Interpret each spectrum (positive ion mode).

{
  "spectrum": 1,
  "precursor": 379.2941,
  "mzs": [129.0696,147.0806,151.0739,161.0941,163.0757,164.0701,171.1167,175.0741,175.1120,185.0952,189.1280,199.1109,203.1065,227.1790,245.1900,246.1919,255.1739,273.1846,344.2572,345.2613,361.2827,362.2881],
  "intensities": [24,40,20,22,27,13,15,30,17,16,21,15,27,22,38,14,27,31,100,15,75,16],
  "label": ["C10H9+","C10H11O+","C9H11O2+","","","C9H10NO2+","C13H15+","C11H11O2+","C12H15O+","C13H13O+","","C14H15O+","C13H15O2+","","C17H25O+","","","","C22H34NO2+","","C22H37N2O2+",""]
}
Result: Ion formula probably C22H39N2O3+. Estimated probability 0.54. It comes off at 4.8 min.

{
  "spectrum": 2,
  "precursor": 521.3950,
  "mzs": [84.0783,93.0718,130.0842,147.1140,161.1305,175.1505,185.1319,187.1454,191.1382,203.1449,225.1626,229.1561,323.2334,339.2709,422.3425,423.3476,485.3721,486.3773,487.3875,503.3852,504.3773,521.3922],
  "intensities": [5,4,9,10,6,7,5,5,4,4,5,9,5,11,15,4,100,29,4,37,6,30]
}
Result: Composition C30H53N2O5+; not identified further. A better scan would help confirm this. It comes off at 4.9 min.

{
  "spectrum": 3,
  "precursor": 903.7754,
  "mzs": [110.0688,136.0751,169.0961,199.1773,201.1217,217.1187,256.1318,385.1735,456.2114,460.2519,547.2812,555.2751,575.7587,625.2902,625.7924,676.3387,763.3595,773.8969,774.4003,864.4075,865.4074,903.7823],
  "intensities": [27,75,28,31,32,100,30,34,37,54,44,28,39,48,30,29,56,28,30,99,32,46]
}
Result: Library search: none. No confident formula. By mass alone: 136.0751 C8H10NO+. Often a marker: 136.0751 (tyrosine immonium); isomers are possible. It comes off at 4.9 min.

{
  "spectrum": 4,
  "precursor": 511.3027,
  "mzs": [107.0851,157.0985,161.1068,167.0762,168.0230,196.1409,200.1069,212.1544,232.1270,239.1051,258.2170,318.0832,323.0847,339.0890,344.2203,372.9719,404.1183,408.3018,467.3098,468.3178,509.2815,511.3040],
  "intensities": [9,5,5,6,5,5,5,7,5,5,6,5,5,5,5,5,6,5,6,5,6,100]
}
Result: Ion formula probably C29H44NaO6+. It comes off at 4.9 min.

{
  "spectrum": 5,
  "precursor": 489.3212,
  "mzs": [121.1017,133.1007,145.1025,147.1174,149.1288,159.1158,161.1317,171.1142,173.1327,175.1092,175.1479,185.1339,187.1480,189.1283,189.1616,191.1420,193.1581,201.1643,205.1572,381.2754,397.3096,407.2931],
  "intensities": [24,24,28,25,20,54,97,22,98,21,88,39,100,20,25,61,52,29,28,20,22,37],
  "label": ["C9H13+","C10H13+","","","","C12H15+","C12H17+","","C13H17+","","C13H19+","","C14H19+","","","C13H19O+","C13H21O+","","C14H21O+","C26H37O2+","C27H41O2+","C28H39O2+"]
}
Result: Ion C29H45O6+, likely [M+H]+ of C29H44O6; structure open. Estimated probability 0.90. It comes off at 5.0 min.
Structure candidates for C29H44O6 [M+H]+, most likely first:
  CC1(C)CCC2(C(=O)O)CCC3=C(CCC4C3(C)CCC3C4(C)CC(O)C(O)C3(C)C(=O)O)C2C1 (0.15)
  none of these (0.85)

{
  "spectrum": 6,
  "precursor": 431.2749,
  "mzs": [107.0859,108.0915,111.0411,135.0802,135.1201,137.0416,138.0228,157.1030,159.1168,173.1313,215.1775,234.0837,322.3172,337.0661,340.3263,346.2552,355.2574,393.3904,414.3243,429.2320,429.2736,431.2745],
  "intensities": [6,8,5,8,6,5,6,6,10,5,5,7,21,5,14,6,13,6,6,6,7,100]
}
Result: Composition C24H40NaO5+; not identified further. A better scan would help confirm this. It comes off at 5.0 min.

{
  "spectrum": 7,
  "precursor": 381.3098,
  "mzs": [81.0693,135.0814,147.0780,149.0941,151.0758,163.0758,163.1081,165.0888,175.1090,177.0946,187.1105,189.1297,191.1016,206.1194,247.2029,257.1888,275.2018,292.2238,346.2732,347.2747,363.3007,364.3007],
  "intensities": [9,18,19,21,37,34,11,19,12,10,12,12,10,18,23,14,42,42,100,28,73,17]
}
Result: Composition C22H41N2O3+; not identified further. A better scan would help confirm this. It comes off at 5.1 min.

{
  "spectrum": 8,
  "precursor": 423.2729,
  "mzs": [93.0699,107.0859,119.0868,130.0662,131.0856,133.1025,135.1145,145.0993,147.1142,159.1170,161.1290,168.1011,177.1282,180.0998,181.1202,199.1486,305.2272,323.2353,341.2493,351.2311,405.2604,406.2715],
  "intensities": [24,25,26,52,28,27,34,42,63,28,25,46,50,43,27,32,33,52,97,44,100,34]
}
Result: Composition C24H39O6+; not identified further. A better scan would help confirm this. It comes off at 5.1 min.

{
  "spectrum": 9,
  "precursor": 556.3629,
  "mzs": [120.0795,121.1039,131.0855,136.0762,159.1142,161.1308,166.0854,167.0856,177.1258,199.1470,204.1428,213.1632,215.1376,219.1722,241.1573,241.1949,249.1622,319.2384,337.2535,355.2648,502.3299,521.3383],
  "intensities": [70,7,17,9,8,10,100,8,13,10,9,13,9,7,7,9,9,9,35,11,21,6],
  "label": ["C8H10N+","","C10H11+","","","","C9H12NO2+","C13H11+","C12H17O+","C15H19+","","C16H21+","","","C17H21O+","C18H25+","C19H21+","","","","C33H44NO3+",""]
}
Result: [M+H]+ of C33H49NO6; a weak lead is Phe-CA, CC(CCC(=O)NC(Cc1ccccc1)C(=O)O)C1CCC2C3C(O)CC4CC(O)CCC4(C)C3CC(O)C12C or something close to it. Likely class: Steroids and steroid derivatives. Estimated probability 0.56. It comes off at 5.2 min.
Structure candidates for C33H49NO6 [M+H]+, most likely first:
  Phe-CA, CC(CCC(=O)NC(Cc1ccccc1)C(=O)O)C1CCC2C3C(O)CC4CC(O)CCC4(C)C3CC(O)C12C (0.16)
  none of these (0.84)

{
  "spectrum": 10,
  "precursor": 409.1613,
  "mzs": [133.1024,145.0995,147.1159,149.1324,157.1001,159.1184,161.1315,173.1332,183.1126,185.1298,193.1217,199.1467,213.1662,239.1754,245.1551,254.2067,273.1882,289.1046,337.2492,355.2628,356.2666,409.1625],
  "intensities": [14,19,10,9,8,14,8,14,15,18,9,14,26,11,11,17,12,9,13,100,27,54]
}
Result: Ion formula probably C22H26NaO6+. A better scan would help confirm this. Much of the strong signal is not assigned to this ion. It comes off at 5.2 min.

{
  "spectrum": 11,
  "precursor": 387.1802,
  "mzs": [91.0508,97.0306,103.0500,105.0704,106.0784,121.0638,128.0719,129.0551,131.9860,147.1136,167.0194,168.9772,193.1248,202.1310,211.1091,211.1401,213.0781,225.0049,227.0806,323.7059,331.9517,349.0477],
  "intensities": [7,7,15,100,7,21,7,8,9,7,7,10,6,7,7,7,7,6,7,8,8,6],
  "label": ["","","","C8H9+","","C8H9O+","","","","","","","","","","","","","","","",""]
}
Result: Ion C22H27O6+, likely [M+H]+ of C22H26O6; structure open. A better scan would help confirm this. Estimated probability 0.86. It comes off at 5.2 min.
Structure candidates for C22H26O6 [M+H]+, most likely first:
  Cc1ccc(C2OC3COC(c4ccc(C)cc4)OC3C(C(O)CO)O2)cc1 (0.33)
  Cc1cccc(C2OC3COC(c4cccc(C)c4)OC3C(C(O)CO)O2)c1 (0.09)
  Cc1ccc(C2OC3COC(c4ccccc4C)OC3C(C(O)CO)O2)cc1 (0.06)
  none of these (0.52)

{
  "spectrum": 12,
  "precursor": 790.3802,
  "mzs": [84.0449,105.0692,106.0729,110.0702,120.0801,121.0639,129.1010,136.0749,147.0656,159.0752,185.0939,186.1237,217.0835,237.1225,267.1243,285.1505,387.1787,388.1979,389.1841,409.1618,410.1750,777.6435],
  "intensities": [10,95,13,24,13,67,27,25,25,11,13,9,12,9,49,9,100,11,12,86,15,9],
  "label": ["C4H6NO+","C8H9+","","","C8H10N+","C8H9O+","","C8H10NO+","","","","","","","C17H17NO2+•","","C22H27O6+","","","C24H25O6+","C27H24NO3+",""]
}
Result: Ion formula probably C44H56NO12+. This ion alone may not settle the call. Estimated probability 0.60. It comes off at 5.3 min.

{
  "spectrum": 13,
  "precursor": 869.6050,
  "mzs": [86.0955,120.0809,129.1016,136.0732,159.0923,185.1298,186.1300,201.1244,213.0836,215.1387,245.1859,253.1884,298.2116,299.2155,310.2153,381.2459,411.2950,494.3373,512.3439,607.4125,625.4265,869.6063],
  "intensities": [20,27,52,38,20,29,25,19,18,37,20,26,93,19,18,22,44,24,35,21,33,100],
  "label": ["C5H12N+","C8H10N+","C6H13N2O+","","","","","C12H15N3+•","","C10H19N2O3+","C12H25N2O3+","","C15H28N3O3+","","C21H28NO+","","","","C25H46N5O6+","","","C43H81N8O10+ (precursor)"]
}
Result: Ion C43H81N8O10+, likely [M+H]+ of C43H80N8O10; structure open. A better scan would help confirm this. Estimated probability 0.81. It comes off at 5.3 min.

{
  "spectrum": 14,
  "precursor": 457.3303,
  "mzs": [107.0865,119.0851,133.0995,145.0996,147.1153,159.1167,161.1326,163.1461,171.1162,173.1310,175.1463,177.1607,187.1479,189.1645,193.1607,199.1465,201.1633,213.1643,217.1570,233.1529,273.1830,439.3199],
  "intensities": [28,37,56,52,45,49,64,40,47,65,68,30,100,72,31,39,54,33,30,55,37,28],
  "label": ["","C9H11+","","C11H13+","C11H15+","C12H15+","C12H17+","","C13H15+","C13H17+","","","C14H19+","","","C15H19+","C15H21+","","C15H21O+","C15H21O2+","C18H25O2+","C29H43O3+"]
}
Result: Ion C29H45O4+, likely [M+H]+ of C29H44O4; structure open. Estimated probability 0.84. It comes off at 5.4 min.
Structure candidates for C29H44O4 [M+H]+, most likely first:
  30-Norhederagenin, C=C1CCC2(C(=O)O)CCC3(C)C(=CCC4C5(C)CCC(O)C(C)(CO)C5CCC43C)C2C1 (0.17)
  none of these (0.83)

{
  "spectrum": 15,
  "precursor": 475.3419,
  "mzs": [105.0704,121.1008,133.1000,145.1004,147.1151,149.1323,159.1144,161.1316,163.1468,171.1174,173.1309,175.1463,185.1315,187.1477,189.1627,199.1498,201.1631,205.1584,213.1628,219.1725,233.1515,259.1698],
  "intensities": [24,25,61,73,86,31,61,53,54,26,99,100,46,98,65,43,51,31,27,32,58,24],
  "label": ["C8H9+","C9H13+","C10H13+","C11H13+","","C11H17+","","C12H17+","C12H19+","","C13H17+","","C14H17+","C14H19+","C14H21+","","C15H21+","C14H21O+","C16H21+","C15H23O+","C15H21O2+",""]
}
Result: Ion C29H47O5+, likely [M+H]+ of C29H46O5; structure open. Likely class: Prenol lipids. Estimated probability 0.90. It comes off at 5.4 min.

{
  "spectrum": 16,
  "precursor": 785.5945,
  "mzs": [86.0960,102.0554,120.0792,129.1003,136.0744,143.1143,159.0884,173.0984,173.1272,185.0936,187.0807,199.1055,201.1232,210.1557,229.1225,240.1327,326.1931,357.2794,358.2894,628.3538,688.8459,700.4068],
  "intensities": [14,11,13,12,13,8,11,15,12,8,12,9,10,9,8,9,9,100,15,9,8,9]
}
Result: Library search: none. No confident formula. By mass alone: 102.0554 C4H8NO2+, 86.0960 C5H12N+. It comes off at 5.4 min.

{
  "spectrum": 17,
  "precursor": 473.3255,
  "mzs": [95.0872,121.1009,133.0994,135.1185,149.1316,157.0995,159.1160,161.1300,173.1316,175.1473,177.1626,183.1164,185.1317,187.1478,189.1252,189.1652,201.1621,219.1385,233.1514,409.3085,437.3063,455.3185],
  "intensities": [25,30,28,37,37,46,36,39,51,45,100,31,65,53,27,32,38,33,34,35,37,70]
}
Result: Composition C29H45O5+; not identified further. It comes off at 5.6 min.

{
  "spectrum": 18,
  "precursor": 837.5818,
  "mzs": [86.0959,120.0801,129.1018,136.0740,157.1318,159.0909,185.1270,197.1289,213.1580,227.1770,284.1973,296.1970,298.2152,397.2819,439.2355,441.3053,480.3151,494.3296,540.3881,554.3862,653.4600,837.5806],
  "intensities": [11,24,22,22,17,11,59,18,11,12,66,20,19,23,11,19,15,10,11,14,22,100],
  "label": ["C5H12N+","C8H10N+","C6H13N2O+","C6H8N4+•","","C10H11N2+","C9H17N2O2+","","C11H21N2O2+","","","","C20H28NO+","","","","","","","","","C42H77N8O9+ (precursor)"]
}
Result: Ion formula probably C42H77N8O9+. Estimated probability 0.65. It comes off at 5.7 min.

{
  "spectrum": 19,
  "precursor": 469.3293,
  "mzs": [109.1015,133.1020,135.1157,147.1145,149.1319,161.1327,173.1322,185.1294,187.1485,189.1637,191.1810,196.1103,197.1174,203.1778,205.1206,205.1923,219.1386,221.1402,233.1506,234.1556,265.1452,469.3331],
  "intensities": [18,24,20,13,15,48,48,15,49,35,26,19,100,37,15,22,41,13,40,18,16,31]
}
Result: Ion formula probably C30H45O4+. This ion alone may not settle the call. It comes off at 5.7 min.

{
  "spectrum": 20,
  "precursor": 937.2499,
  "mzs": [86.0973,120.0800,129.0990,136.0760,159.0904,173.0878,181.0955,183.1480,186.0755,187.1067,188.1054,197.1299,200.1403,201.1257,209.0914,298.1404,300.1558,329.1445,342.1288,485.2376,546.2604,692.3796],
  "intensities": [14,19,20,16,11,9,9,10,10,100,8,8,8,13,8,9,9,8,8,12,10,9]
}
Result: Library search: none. No confident formula. By mass alone: 159.0904 C10H11N2+, 120.0800 C8H10N+. Often a marker: 120.0800 (phenylalanine immonium); isomers are possible. It comes off at 5.9 min.

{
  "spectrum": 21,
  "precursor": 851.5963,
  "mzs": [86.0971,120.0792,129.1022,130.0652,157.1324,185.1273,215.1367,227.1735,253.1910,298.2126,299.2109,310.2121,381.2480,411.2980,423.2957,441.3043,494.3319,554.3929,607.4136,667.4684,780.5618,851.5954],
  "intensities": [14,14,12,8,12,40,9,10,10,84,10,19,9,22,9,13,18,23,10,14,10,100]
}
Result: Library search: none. No confident formula. By mass alone: 130.0652 C9H8N+, 129.1022 C6H13N2O+. It comes off at 5.9 min.

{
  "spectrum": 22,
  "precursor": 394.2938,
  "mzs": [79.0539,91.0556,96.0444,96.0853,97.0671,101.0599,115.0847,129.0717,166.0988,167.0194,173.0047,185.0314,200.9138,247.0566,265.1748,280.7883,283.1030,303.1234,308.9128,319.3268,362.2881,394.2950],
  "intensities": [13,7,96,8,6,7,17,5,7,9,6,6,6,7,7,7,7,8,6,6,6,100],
  "label": ["C6H7+","","C5H6NO+","","","C5H9O2+","","","","","","","","","","","","","","","","C23H40NO4+ (precursor)"]
}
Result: Ion formula probably C23H40NO4+. A better scan would help confirm this. Estimated probability 0.78. It comes off at 5.9 min.

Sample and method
Sample origin: Mus musculus
Instrument: impact
Sample metadata: material: caecum tissue; method: C18 RP-UHPLC, Bruker Maxis Impact, positive ESI; extract: methanol-water (1:1); health: healthy
Data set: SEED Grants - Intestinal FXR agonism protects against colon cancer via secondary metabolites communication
Keywords: SEED Grants, Mouse, GNPS, Metabolomics
MassIVE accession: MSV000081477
